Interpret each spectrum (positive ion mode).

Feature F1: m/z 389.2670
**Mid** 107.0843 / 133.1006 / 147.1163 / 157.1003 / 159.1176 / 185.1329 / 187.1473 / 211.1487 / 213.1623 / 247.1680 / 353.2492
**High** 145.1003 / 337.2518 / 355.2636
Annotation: Ion formula C24H37O4+; adduct and structure open. This scan alone may not settle the call. tR 262 s.

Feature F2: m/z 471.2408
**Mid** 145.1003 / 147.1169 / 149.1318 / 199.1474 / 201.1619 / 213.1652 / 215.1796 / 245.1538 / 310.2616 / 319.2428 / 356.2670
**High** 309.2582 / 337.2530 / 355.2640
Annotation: Likely formula C24H38O7S ([M+H]+, ion C24H39O7S+). tR 302 s.

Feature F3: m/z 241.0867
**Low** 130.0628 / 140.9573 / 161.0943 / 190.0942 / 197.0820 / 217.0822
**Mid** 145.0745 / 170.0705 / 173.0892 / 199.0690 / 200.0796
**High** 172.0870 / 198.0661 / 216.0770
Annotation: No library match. No formula scored well. tR 218 s.

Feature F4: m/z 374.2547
**Low** 107.0857 [C8H11+] / 154.1317
**Mid** 93.0696 [C7H9+] / 95.0844 / 97.0652 [C6H9O+] / 109.1005 [C8H13+] / 127.1114 [C8H15O+] / 144.1017 [C7H14NO2+] / 149.1340 / 153.1279 [C10H17O+] / 171.1381 [C10H19O2+] / 297.1700 [C16H25O5+ (loss of C3H11NO)]
**High** 135.1171 [C10H15+] / 374.2549 [precursor]
Annotation: Likely formula C19H35NO6 ([M+H]+, ion C19H36NO6+). Confidence 0.78. tR 237 s.
Ranked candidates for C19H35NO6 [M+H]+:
- CCCCCC(O)C1CCC(CC(=O)OC(CC(=O)[O-])C[N+](C)(C)C)O1 (in silico) (0.12)
- not listed (0.88)

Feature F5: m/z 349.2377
**Mid** 145.1019 [C11H13+] / 147.1162 [C11H15+] / 157.1010 [C12H13+] / 283.2064 [C20H27O+ (loss of CH6O3)] / 295.2061 [C21H27O+ (loss of 3 H2O)]
**High** 149.1336 / 159.1170 [C12H15+] / 161.0960 [C11H13O+] / 175.1119 [C12H15O+] / 253.1942 [C19H25+ (loss of C2H8O4)] / 271.0584 / 271.2047 [C19H27O+ (loss of C2H6O3)] / 313.2149 [C21H29O2+ (loss of 2 H2O)] / 331.2245
Annotation: Likely formula C21H32O4 ([M+H]+, ion C21H33O4+). Class: Steroids and steroid derivatives. Confidence 0.80. tR 232 s.
Ranked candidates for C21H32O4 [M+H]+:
- CC(=O)C1(O)CCC2C3CCC4CC(O)CCC4(C)C3C(=O)CC21C (0.44)
- Alfadolone, CC12CC(=O)C3C(CCC4CC(O)CCC43C)C1CCC2C(=O)CO (0.30)
- CC(=O)C1(O)CCC2C3CC(=O)C4CC(O)CCC4(C)C3CCC21C (0.06)
- not listed (0.20)

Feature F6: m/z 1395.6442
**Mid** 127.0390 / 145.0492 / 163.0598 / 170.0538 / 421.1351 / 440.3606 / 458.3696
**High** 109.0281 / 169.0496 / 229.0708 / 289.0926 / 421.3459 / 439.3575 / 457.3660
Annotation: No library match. No formula scored well. By mass alone: 169.0496 C8H9O4+, 127.0390 C6H7O3+, 109.0281 C6H5O2+. tR 283 s.

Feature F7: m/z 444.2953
**Mid** 95.0850 [C7H11+] / 97.0661 / 99.0813 [C6H11O+] / 107.0852 [C8H11+] / 109.0651 [C7H9O+] / 144.1040 / 155.1078 / 205.1592 [C14H21O+] / 247.1667 / 253.1068 / 367.2115 [C20H31O6+ (loss of C3H11NO)] / 426.2856 [C23H40NO6+ (loss of H2O)]
**High** 223.1693 [C14H23O2+] / 444.2951 [precursor]
Annotation: Best ion formula, uncertain: C23H42NO7+. Confidence 0.59. tR 255 s.

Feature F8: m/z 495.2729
**Mid** 85.0281 [C4H5O2+] / 163.1493 / 181.1570 / 227.1652 / 245.1771 [C16H23NO+•] / 283.1931 [C19H25NO+•] / 311.1893 [C14H31O5S+] / 316.1526 [C15H24O7+•] / 334.1668 [C15H28NO5S+] / 369.2705 / 371.2581
**High** 126.0216 [C2H8NO3S+] / 370.2584 [C20H36NO5+] / 495.2712 [precursor]
Annotation: Likely formula C22H42N2O8S ([M+H]+, ion C22H43N2O8S+). Confidence 0.86. tR 236 s.
Ranked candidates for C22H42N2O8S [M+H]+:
- C[N+](C)(C)CC(CC(=O)[O-])OC(=O)CCCCCCCCCCCC(=O)NCCS(=O)(=O)O (in silico) (0.21)
- not listed (0.79)

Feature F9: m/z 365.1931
**Low** 124.0833 / 365.1924 [precursor]
**Mid** 95.0848 [C7H11+] / 130.0864 [C6H12NO2+] / 147.1140 / 172.0876 / 219.0877 [C10H19OS2+] / 254.1584 / 255.1583 / 287.0554 / 317.1892 [C15H29N2O3S+ (loss of CH4S)]
**High** 84.0807 [C5H10N+] / 123.0800 [C8H11O+] / 171.0837 [C9H15OS+]
Annotation: Likely formula C16H32N2O3S2 ([M+H]+, ion C16H33N2O3S2+). Class: Carboxylic acids and derivatives. Confidence 0.76. tR 235 s.
Ranked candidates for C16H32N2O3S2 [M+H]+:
- CSCCC(CCCCC(=O)NCCCCC(N)C(=O)O)SC (in silico) (0.18)
- not listed (0.82)

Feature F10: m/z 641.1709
**Low** 177.0566 / 210.0844
**Mid** 167.0709 [C9H11O3+] / 182.0536 / 209.0802 [C11H13O4+]
**High** 181.0498 [C9H9O4+]
Annotation: Best ion formula, uncertain: C28H33O17+. Confidence 0.67. tR 225 s.

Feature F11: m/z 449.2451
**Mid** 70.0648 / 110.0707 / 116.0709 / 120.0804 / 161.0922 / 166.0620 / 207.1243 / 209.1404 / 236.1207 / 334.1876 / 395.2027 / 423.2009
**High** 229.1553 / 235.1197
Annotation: Likely magnesium adduct ion: MgC17H37N4O8+. Confidence 0.81. tR 219 s.

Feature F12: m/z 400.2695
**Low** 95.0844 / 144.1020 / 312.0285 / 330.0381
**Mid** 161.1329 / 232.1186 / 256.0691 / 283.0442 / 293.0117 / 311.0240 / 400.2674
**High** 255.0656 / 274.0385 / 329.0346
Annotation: Ion formula C21H38NO6+; adduct and structure open. This scan alone may not settle the call. Some main peaks are unassigned, so the spectrum may be mixed. tR 241 s.

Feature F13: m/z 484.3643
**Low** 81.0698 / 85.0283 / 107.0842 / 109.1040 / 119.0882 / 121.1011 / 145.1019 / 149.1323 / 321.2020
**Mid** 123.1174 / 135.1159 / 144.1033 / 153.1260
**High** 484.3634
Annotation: Best ion formula, uncertain: C27H50NO6+. This scan alone may not settle the call. tR 296 s.

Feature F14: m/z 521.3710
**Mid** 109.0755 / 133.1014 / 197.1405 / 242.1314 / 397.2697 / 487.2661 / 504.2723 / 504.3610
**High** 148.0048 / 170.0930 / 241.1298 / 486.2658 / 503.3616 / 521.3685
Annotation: Likely formula C28H48N4O5 ([M+H]+, ion C28H49N4O5+). tR 306 s.

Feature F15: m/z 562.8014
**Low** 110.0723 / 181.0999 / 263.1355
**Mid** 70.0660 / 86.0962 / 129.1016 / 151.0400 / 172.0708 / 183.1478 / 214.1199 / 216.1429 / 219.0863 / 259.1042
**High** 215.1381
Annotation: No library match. No formula scored well. By mass alone: 86.0962 C5H12N+. tR 227 s.

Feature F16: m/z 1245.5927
**Low** 127.0394 [C6H7O3+] / 139.0415 / 458.3718 / 615.3943
**Mid** 170.0534 / 211.0603 [C10H11O5+] / 271.0818 [C12H15O7+] / 332.1045 / 421.3486 / 439.3602 / 457.3693
**High** 109.0284 [C6H5O2+] / 169.0494 [C8H9O4+] / 331.1019 [C14H19O9+]
Annotation: Tentatively Soyasaponin Ah, CC(=O)OCC1OC(OC2C(O)COC(OC3C(O)C(C)(C)CC4C5=CCC6C7(C)CCC(OC8OC(C(=O)O)C(O)C(O)C8OC8OCC(O)C(O)C8O)C(C)(CO)C7CCC6(C)C5(C)CCC43C)C2O)C(OC(C)=O)C(OC(C)=O)C1OC(C)=O or a related isomer (C60H92O27, [M+H]+). Class: Prenol lipids. Confidence 0.69. tR 312 s.
Ranked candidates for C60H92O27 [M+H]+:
- Soyasaponin Ah, CC(=O)OCC1OC(OC2C(O)COC(OC3C(O)C(C)(C)CC4C5=CCC6C7(C)CCC(OC8OC(C(=O)O)C(O)C(O)C8OC8OCC(O)C(O)C8O)C(C)(CO)C7CCC6(C)C5(C)CCC43C)C2O)C(OC(C)=O)C(OC(C)=O)C1OC(C)=O (0.69)
- not listed (0.31)

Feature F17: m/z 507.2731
**Low** 137.0929 [C4H13N2O3+]
**Mid** 85.0289 [C4H5O2+] / 119.0845 [C9H11+] / 144.1027 [C7H14NO2+] / 175.1497 / 185.1320 [C14H17+] / 193.1574 / 203.1425 [C14H19O+] / 221.1533 [C14H21O2+] / 381.2789 / 383.2609
**High** 126.0213 [C2H8NO3S+] / 382.2599 [C21H36NO5+] / 507.2724 [precursor]
Annotation: Best ion formula, uncertain: C23H43N2O8S+. Confidence 0.51. tR 244 s.

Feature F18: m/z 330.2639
**Low** 81.0351 / 105.0331 / 127.0385 [C6H7O3+] / 208.1001 / 238.1123 / 257.0777
**Mid** 109.0277 [C6H5O2+] / 144.1015 [C7H14NO2+] / 169.1590 [C11H21O+] / 268.1183 / 271.1882 / 330.2649 [precursor]
**High** 85.0285 [C4H5O2+]
Annotation: Likely the lipid CAR 11:0 (C18H35NO4, [M+H]+). Confidence 0.82. tR 311 s.

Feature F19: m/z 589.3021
**Mid** 299.1415 / 346.1930 [C24H26O2+•] / 349.2092 / 392.1979 / 405.2047 / 406.2129 [C24H28N3O3+] / 421.2359 / 422.2403 / 447.2163 [C28H31O5+]
**High** 348.2077 [C22H26N3O+] / 464.2177 [C26H30N3O5+] / 465.2241 [C26H31N3O5+•] / 466.2294 / 589.3012 [precursor]
Annotation: Likely formula C33H40N4O6 ([M+H]+, ion C33H41N4O6+). Class: Tetrapyrroles and derivatives. Confidence 0.87. tR 283 s.
Ranked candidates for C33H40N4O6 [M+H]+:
- CC=C1C(=CC2=NC(=Cc3[nH]c(CC4NC(=O)C(CC)=C4C)c(C)c3CCC(=O)O)C(CCC(=O)O)=C2C)NC(=O)C1C (in silico) (0.13)
- not listed (0.87)

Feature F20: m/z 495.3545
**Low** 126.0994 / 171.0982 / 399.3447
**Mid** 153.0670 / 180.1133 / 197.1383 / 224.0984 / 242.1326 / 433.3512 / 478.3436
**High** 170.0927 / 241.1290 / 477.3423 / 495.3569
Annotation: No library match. Formula candidates: C26H47N4O5+ (score 0.33, explains 54%). Mass differences fit H2O to 477.3423. tR 292 s.

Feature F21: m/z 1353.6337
**Mid** 127.0383 [C6H7O3+] / 141.0190 [C6H5O4+] / 163.0603 [C6H11O5+] / 229.0706 [C10H13O6+] / 248.0856 / 379.1232 [C15H23O11+] / 440.3583
**High** 109.0281 [C6H5O2+] / 169.0500 [C8H9O4+] / 187.0608 [C8H11O5+] / 247.0809 [C10H15O7+] / 421.3481 / 439.3592 / 457.3694
Annotation: Likely formula C63H100O31 ([M+H]+, ion C63H101O31+). Class: Organooxygen compounds. Confidence 0.89. tR 265 s.
Ranked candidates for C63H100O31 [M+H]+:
- CC(=O)OCC1OC(OC2C(O)COC(OC3C(O)C(C)(C)CC4C5=CCC6C7(C)CCC(OC8OC(C(=O)O)C(O)C(O)C8OC8OC(CO)C(O)C(O)C8OC8OC(CO)C(O)C(O)C8O)C(C)(CO)C7CCC6(C)C5(C)CCC43C)C2O)C(O)C(O)C1OC(C)=O (in silico) (0.07)
- CC(=O)OCC1OC(OC2C(O)COC(OC3C(O)C(C)(C)CC4C5=CCC6C7(C)CCC(OC8OC(C(=O)O)C(O)C(O)C8OC8OC(CO)C(O)C(O)C8OC8OC(CO)C(O)C(O)C8O)C(C)(CO)C7CCC6(C)C5(C)CCC43C)C2O)C(O)C(OC(C)=O)C1O (in silico) (0.05)
- not listed (0.88)

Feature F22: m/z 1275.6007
**Low** 127.0388 [C6H7O3+] / 141.0182 [C6H5O4+] / 163.0604 / 440.3615
**Mid** 109.0284 [C6H5O2+] / 170.0535 / 211.0607 [C10H11O5+] / 271.0815 [C12H15O7+] / 332.1052 / 421.3478 [C30H45O+] / 439.3577 [C30H47O2+] / 457.3679 [C30H49O3+]
**High** 169.0496 [C8H9O4+] / 331.1027 [C14H19O9+]
Annotation: [M+H]+ of C61H94O28; probably Soyasaponin Af, CC(=O)OCC1OC(OC2C(O)COC(OC3C(O)C(C)(C)CC4C5=CCC6C7(C)CCC(OC8OC(C(=O)O)C(O)C(O)C8OC8OC(CO)C(O)C(O)C8O)C(C)(CO)C7CCC6(C)C5(C)CCC43C)C2O)C(OC(C)=O)C(OC(C)=O)C1OC(C)=O or a near isomer. Class: Organooxygen compounds. Confidence 0.78. tR 309 s.
Ranked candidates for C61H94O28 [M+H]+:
- Soyasaponin Af, CC(=O)OCC1OC(OC2C(O)COC(OC3C(O)C(C)(C)CC4C5=CCC6C7(C)CCC(OC8OC(C(=O)O)C(O)C(O)C8OC8OC(CO)C(O)C(O)C8O)C(C)(CO)C7CCC6(C)C5(C)CCC43C)C2O)C(OC(C)=O)C(OC(C)=O)C1OC(C)=O (0.78)
- not listed (0.22)

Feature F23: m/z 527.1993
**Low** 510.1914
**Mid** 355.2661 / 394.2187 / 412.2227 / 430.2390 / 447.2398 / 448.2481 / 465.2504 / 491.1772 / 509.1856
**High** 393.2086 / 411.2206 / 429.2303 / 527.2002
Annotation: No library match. No formula scored well. Mass differences fit 2 H2O to 491.1772. tR 291 s.

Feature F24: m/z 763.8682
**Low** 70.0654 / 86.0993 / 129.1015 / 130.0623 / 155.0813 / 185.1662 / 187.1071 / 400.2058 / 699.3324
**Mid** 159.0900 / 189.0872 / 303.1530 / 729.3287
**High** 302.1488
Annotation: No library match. No formula scored well. By mass alone: 155.0813 C7H11N2O2+, 70.0654 C4H8N+. tR 250 s.

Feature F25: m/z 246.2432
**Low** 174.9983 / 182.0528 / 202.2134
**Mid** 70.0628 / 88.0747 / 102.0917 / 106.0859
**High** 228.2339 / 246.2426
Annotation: Ion formula C14H32NO2+; adduct and structure open. This scan alone may not settle the call. tR 276 s.

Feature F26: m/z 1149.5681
**Low** 159.0293 [C6H7O5+] / 615.3879
**Mid** 109.0278 [C6H5O2+] / 127.0397 [C6H7O3+] / 141.0182 [C6H5O4+] / 145.0499 [C6H9O4+] / 163.0604 [C6H11O5+] / 187.0600 [C8H11O5+] / 206.0748 / 421.3500 / 440.3572 / 457.3701
**High** 205.0705 [C8H13O6+] / 439.3557 [C30H47O2+]
Annotation: Tentatively CC(=O)OC1C(OC2OC(C)C(O)C(O)C2O)C(C)(C)CC2C3=CCC4C5(C)CCC(OC6OC(C(=O)O)C(O)C(OC7OC(CO)C(O)C7O)C6OC6OC(CO)C(O)C(O)C6O)C(C)(C)C5CCC4(C)C3(C)CC(O)C21CO or a related isomer (C55H88O25, [M+H]+). Confidence 0.51. tR 252 s.

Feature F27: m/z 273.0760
**Low** 121.0295
**Mid** 124.0479 / 151.0392 [C8H7O3+] / 153.0188 [C7H5O4+] / 181.0643 [C13H9O+ (loss of C2H4O4)] / 199.0765 / 225.0555 [C14H9O3+ (loss of CH4O2)] / 255.0640 / 273.0753 [precursor]
**High** 95.0488 [C6H7O+] / 107.0483 [C7H7O+] / 123.0439 [C7H7O2+] / 179.0344 [C9H7O4+ (loss of C6H6O)] / 227.0700 [C14H11O3+ (loss of CH2O2)]
Annotation: Tentatively BIDD:ER0071, O=C1c2c(O)cc(O)cc2OCC1c1ccc(O)cc1 (C15H12O5, [M+H]+). Class: Isoflavonoids. Confidence 0.51. tR 260 s.
Ranked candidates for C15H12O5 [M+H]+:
- BIDD:ER0071, O=C1c2c(O)cc(O)cc2OCC1c1ccc(O)cc1 (0.51)
- 6-Hydroxydihydrodaidzein, O=C1c2cc(O)c(O)cc2OCC1c1ccc(O)cc1 (0.18)
- 8-Hydroxydihydrodaidzein, O=C1c2ccc(O)c(O)c2OCC1c1ccc(O)cc1 (0.05)
- 7,8-dihydroxy-3-(4-hydroxyphenyl)-3,4-dihydrochromen-2-one, O=C1Oc2c(ccc(O)c2O)CC1c1ccc(O)cc1 (0.04)
- not listed (0.22)

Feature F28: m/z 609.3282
**Low** 124.0764 [C7H10NO+] / 301.1576 [C22H21O+] / 317.1501 [C17H21N2O4+] / 485.2476
**Mid** 181.1066 / 304.1730 / 484.2451 [C26H34N3O6+]
**High** 180.1014 [C10H14NO2+] / 303.1704 [C17H23N2O3+]
Annotation: Likely formula C33H44N4O7 ([M+H]+, ion C33H45N4O7+). Class: Tetrapyrroles and derivatives. Confidence 0.87. tR 273 s.
Ranked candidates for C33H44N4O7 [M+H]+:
- CCC1=C(C)C(Cc2[nH]c(Cc3[nH]c(CC4NC(=O)C(C)=C4CCO)c(C)c3CCC(=O)O)c(CCC(=O)O)c2C)NC1=O (0.30)
- CC=C1C(=O)NC(Cc2[nH]c(Cc3[nH]c(=CC4NC(=O)C(C)C4CC)c(=CO)c3CCC(=O)O)c(CCC(=O)O)c2C)C1C (0.04)
- CCC1C(=O)NC(Cc2[nH]c(Cc3[nH]c(C=C4NC(=O)C(C)C4CC)c(C)c3CCC(=O)O)c(CCC(=O)O)c2C)C1=CO (0.04)
- not listed (0.62)

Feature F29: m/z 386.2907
**Low** 110.1042 / 184.1782 / 327.2172 [C18H31O5+ (loss of C3H9N)]
**Mid** 81.0699 [C6H9+] / 83.0858 [C6H11+] / 85.0281 [C4H5O2+] / 97.1009 [C7H13+] / 123.1164 [C9H15+] / 144.1022 [C7H14NO2+] / 165.1639 [C12H21+]
**High** 95.0857 [C7H11+] / 109.1012 [C8H13+] / 183.1743 [C12H23O+] / 386.2899 [precursor]
Annotation: Likely formula C21H39NO5 ([M+H]+, ion C21H40NO5+). Confidence 0.85. tR 324 s.

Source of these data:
Sample origin: Acinonyx jubatus
Mass spectrometer: maXis
Study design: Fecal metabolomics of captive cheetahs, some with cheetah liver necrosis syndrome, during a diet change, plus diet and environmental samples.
This injection: health: unhealthy (liver necrosis syndrome or other condition); material: feces; treatment: Special Beef diet
Data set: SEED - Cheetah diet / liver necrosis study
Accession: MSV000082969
